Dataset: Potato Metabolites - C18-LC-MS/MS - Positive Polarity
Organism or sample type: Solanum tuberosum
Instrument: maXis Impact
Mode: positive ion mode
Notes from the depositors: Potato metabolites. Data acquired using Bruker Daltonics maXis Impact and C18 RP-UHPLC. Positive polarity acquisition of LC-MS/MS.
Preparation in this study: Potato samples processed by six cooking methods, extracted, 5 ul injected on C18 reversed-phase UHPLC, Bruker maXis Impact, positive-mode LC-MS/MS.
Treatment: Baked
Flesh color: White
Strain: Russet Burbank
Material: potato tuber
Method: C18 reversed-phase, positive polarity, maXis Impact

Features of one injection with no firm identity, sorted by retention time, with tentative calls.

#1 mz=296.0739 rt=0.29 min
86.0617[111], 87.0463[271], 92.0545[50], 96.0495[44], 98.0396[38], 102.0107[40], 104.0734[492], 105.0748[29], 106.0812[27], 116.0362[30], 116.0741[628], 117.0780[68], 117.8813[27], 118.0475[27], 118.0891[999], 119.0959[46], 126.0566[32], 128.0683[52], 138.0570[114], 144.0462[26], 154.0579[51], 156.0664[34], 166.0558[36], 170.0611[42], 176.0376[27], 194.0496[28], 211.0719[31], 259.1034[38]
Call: Ion formula probably C11H15NNaO7+. Another ion of the same compound would help confirm this. Some main peaks are unassigned, so the spectrum may be mixed.

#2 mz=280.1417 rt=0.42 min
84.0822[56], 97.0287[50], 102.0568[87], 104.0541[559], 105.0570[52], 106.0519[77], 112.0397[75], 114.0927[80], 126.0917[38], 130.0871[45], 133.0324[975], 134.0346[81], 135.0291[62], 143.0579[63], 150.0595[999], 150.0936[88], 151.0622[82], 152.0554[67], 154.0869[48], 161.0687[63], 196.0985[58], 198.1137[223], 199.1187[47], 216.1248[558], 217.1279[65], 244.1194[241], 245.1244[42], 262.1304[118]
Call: Mass differences fit H2O to 262.1304, 2 H2O to 244.1194, CH2O2 + H2O to 216.1248.

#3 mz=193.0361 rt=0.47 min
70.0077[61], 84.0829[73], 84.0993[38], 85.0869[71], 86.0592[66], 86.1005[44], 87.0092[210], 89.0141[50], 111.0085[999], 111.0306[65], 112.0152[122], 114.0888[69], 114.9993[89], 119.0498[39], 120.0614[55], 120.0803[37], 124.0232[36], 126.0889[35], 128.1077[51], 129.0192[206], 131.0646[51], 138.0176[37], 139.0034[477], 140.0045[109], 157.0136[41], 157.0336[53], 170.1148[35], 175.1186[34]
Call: Mass differences fit 3 H2O to 139.0034, CH2O2 + H2O to 129.0192. Low-mass fragments fit 129.0192 C5H5O4+, 86.0592 C4H8NO+.

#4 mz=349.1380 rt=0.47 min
112.0880[137], 115.0850[118], 116.0719[438], 129.0199[185], 129.1026[377], 130.0543[331], 130.0952[153], 136.0637[440] "C7H8N2O+•", 147.0766[119] "C5H11N2O3+", 158.0948[233], 159.1103[110], 164.0381[170], 173.1325[135], 175.1193[999] "C6H15N4O2+ loss of C6H6O6", 180.0647[115] "C9H10NO3+ loss of C3H11N3O5", 186.0799[122] "C11H10N2O+•", 190.0480[191], 208.0611[233] "C10H10NO4+ loss of C2H11N3O4", 218.1518[327], 219.1345[115] "C9H19N2O4+ loss of C3H2N2O4", 222.1104[224], 235.0714[240] "C11H11N2O4+ loss of CH10N2O4", 236.0567[293] "C11H10NO5+ loss of CH11N3O3", 244.0816[155] "C10H14NO6+ loss of C2H7N3O2", 245.1240[221] "C9H17N4O4+ loss of C3H4O4", 310.2139[139], 331.1244[104] "C12H19N4O7+ loss of H2O", 349.1331[194] "C12H21N4O8+ (precursor)"
Call: Likely formula C12H20N4O8 ([M+H]+, ion C12H21N4O8+). This scan alone may not settle the call.
Candidates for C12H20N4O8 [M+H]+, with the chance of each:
N=C(N)NCCCC(NC(=O)C(O)(CC(=O)O)CC(=O)O)C(=O)O: 0.16
N2-(2-Carboxymethyl-2-hydroxysuccinoyl)arginine, COC(=O)C(O)(CC(=O)O)C(=O)NC(CCCNC(=N)N)C(=O)O: 0.04
not listed: 0.80

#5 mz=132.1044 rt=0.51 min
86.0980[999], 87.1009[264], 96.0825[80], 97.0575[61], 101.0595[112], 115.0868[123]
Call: Mass differences fit CH2O2 to 86.0980.

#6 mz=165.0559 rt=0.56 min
77.0398[131], 81.0670[25], 86.9935[46], 90.0465[32], 91.0547[473] "C7H7+ loss of C2H2O3", 92.0604[55], 94.0405[97], 95.0504[999], 95.0842[38], 95.1255[25], 96.0520[79], 99.0458[43], 102.0468[38], 103.0549[80] "C8H7+ loss of CH2O3", 107.0514[129], 109.0252[28], 109.0678[27], 109.0937[35], 118.0371[47], 119.0493[504] "C8H7O+ loss of CH2O2", 120.0554[121], 120.0819[26], 121.0619[36], 122.1498[25], 123.0444[444] "C7H7O2+ loss of C2H2O", 124.0469[46], 137.0594[37], 147.0423[46]
Call: Ion formula C9H9O3+; adduct and structure open. This scan alone may not settle the call.

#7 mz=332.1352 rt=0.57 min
106.0647[59] "C7H8N+", 108.0812[568] "C7H10N+", 109.0840[40], 123.0679[51], 124.0758[198] "C7H10NO+", 134.0600[146] "C8H8NO+ loss of C6H14O7", 136.0622[533], 137.0659[41], 152.0711[999] "C8H10NO2+ loss of C6H12O6", 153.0746[70], 154.0860[38], 170.0818[37], 314.1236[230] "C14H20NO7+ loss of H2O", 315.1269[33], 332.1331[125] "C14H22NO8+ (precursor)"
Call: Tentatively Pyridoxine + O-Hex, Cc1ncc(COC2OC(CO)C(O)C(O)C2O)c(CO)c1O or a related isomer (C14H21NO8, [M+H]+).
Candidates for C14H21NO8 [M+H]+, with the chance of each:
Pyridoxine + O-Hex, Cc1ncc(COC2OC(CO)C(O)C(O)C2O)c(CO)c1O: 0.15
Cc1ncc(COCC2OC(O)C(O)C(O)C2O)c(CO)c1O: 0.08
Cc1ncc(COC2(CO)OC(CO)C(O)C2O)c(CO)c1O: 0.04
not listed: 0.73

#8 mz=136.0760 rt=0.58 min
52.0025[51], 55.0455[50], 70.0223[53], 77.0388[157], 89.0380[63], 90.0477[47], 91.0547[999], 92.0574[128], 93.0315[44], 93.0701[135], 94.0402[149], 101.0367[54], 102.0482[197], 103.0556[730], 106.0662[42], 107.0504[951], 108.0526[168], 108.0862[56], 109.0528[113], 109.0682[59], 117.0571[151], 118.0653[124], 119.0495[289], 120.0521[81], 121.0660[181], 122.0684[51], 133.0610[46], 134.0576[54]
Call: Ion formula C8H10NO+; adduct and structure open. This scan alone may not settle the call.

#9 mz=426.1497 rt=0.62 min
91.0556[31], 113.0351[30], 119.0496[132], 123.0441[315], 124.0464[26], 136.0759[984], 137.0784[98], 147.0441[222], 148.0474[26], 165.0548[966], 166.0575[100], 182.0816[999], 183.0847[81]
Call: Candidate ion formulas, none certain: C18H24N3O9+, score 0.27.

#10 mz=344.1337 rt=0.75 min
97.0236[132], 107.0483[241] "C7H7O+", 110.0572[166], 119.0485[260] "C8H7O+", 121.0665[219], 123.0438[748] "C7H7O2+", 124.0462[127], 136.0760[599] "C8H10NO+", 137.0646[138], 138.0536[193], 147.0423[319], 148.0750[498] "C9H10NO+ loss of C6H12O7", 160.0708[166], 161.0752[252], 165.0534[671] "C9H9O3+ loss of C6H13NO5", 172.0764[122] "C11H10NO+ loss of C4H12O7", 174.0757[162] "C7H12NO4+ loss of C8H10O4", 178.0837[170], 182.0801[154] "C9H12NO3+ loss of C6H10O5", 194.0833[189], 214.0885[249], 218.0840[136], 260.0945[166], 262.1102[138], 280.1178[999] "C14H18NO5+ loss of CH2O2 + H2O", 281.1173[135], 308.1128[669] "C15H18NO6+ loss of 2 H2O", 326.1206[297]
Call: [M+H]+ of C15H21NO8; probably N-Fructosyl tyrosine, O=C(O)C(Cc1ccc(O)cc1)NCC1(O)OC(CO)C(O)C1O or a near isomer.
Candidates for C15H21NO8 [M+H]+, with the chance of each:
N-(1-deoxy-fructopyranos-1-yl)-tyrosine betaine, O=C(O)C(Cc1ccc(O)cc1)NCC1(O)OCC(O)C(O)C1O: 0.16
N-Fructosyl tyrosine, O=C(O)C(Cc1ccc(O)cc1)NCC1(O)OC(CO)C(O)C1O: 0.16
O=C(O)C(Cc1ccc(O)cc1)NCC(=O)C(O)C(O)C(O)CO: 0.04
not listed: 0.64

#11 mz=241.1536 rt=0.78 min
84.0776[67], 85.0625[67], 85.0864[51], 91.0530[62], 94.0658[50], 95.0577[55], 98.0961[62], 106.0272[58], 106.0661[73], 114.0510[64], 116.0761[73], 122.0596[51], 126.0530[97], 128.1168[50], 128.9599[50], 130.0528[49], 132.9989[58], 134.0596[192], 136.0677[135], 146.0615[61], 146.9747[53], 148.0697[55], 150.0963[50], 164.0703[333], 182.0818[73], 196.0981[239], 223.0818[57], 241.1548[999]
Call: Ion formula probably C12H21N2O3+. This scan alone may not settle the call.

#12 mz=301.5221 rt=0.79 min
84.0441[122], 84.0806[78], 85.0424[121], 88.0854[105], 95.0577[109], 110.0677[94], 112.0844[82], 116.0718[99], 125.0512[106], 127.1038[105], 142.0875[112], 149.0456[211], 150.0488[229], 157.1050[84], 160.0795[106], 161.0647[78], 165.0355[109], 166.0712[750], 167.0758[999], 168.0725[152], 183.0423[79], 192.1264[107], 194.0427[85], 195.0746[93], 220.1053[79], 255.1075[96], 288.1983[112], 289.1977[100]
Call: Low-mass fragments fit 84.0806 C5H10N+, 84.0441 C4H6NO+.

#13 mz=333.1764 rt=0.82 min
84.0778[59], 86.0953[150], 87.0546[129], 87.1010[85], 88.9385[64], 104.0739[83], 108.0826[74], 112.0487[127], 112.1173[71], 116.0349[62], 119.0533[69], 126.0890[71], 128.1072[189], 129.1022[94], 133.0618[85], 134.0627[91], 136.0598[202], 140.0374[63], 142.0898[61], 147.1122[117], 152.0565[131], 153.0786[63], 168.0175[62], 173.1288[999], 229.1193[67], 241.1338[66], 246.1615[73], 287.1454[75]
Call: Low-mass fragments fit 147.1122 C6H15N2O2+, 116.0349 C4H6NO3+, 87.0546 C3H7N2O+, 86.0953 C5H12N+.

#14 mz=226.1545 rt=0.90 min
79.0512[48], 80.0496[50] "C5H6N+ loss of C6H14N2O2", 82.0851[55], 84.0835[45], 91.0491[44] "C2H7N2O2+ loss of C9H13N", 101.0244[45], 108.0473[72], 110.0703[48] "C5H8N3+ loss of C6H12O2", 114.9541[42], 115.0884[42], 125.0716[630] "C6H9N2O+ loss of C5H11NO", 135.0342[72], 136.1100[59], 138.1031[46] "C7H12N3+ loss of C4H8O2", 142.0936[64], 153.0656[124] "C7H9N2O2+ loss of C4H11N", 154.0721[578], 155.0752[54], 156.0796[41], 164.0826[54] "C8H10N3O+ loss of C3H10O", 165.0737[45], 167.0719[61], 179.0674[60], 181.1353[268], 207.0751[41], 209.1282[999] "C11H17N2O2+ loss of NH3", 210.1315[53], 226.1563[64] "C11H20N3O2+ (precursor)"
Call: Ion formula probably C11H20N3O2+. This scan alone may not settle the call.

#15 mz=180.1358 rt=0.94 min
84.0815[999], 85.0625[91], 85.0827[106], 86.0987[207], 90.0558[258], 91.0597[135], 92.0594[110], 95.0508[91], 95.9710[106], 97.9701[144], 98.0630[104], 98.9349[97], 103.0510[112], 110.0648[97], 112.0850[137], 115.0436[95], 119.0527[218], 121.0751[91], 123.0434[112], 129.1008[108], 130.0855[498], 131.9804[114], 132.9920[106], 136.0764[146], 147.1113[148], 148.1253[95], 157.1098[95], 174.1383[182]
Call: Low-mass fragments fit 90.0558 C3H8NO2+, 84.0815 C5H10N+.

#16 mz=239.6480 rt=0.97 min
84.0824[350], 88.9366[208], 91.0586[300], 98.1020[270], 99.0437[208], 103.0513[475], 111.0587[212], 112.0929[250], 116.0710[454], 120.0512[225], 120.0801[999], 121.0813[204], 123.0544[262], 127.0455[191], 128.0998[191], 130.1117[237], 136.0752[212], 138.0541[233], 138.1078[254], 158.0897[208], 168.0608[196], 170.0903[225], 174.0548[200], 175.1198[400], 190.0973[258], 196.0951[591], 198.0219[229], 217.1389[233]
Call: Unknown.

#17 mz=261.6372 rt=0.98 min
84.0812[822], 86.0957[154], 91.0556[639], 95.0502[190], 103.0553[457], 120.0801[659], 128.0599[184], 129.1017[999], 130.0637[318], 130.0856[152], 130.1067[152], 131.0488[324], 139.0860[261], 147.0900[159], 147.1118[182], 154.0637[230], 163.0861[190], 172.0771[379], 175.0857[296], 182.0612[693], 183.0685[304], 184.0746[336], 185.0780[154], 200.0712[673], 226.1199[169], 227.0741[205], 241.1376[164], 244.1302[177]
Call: Unknown.

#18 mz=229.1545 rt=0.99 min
84.0846[66], 85.0295[64], 96.0827[242], 98.0646[51], 110.0718[60], 113.9607[46], 114.0549[45] "C5H8NO2+ loss of C6H13NO", 114.0925[73], 116.0696[39], 116.9474[43], 117.0722[50], 124.0743[87], 124.9564[40], 129.1029[124], 138.0004[45], 142.0870[999] "C7H12NO2+ loss of C4H9NO", 142.1515[55], 143.0878[155], 147.0625[41], 147.1228[66], 148.0818[43], 148.0987[62], 152.1427[40] "C10H18N+ loss of CH3NO3", 166.1216[63] "C10H16NO+ loss of CH5NO2", 168.0762[49], 175.1204[53], 200.0669[42], 229.1539[796] "C11H21N2O3+ (precursor)"
Call: Ion formula probably C11H21N2O3+.

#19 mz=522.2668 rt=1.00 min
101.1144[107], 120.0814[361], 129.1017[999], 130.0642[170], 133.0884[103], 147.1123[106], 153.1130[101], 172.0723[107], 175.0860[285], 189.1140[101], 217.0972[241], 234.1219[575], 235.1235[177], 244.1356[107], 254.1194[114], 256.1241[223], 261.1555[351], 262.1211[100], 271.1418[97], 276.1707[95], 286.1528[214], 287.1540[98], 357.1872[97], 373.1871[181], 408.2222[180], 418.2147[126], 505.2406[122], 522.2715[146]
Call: Mass differences fit NH3 to 505.2406. Low-mass fragments fit 147.1123 C6H15N2O2+. Candidate ion formulas, none certain: C23H44N3O6S2+, score 0.09.
